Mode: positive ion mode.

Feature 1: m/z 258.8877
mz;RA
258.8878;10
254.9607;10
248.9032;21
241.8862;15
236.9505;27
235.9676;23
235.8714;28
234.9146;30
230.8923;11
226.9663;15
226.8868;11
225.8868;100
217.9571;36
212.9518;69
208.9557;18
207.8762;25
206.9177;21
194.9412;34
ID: Reads as inorganic or metal-containing ion. Estimated probability 0.80. Observed at 771 s.

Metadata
Organism: Mus musculus
MS platform: Q Exactive Plus
Study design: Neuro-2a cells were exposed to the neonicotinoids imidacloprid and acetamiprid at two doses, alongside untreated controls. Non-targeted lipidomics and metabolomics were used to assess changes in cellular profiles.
Material: cells
Treatment: imidacloprid
Strain: Neuro-2a
Dataset: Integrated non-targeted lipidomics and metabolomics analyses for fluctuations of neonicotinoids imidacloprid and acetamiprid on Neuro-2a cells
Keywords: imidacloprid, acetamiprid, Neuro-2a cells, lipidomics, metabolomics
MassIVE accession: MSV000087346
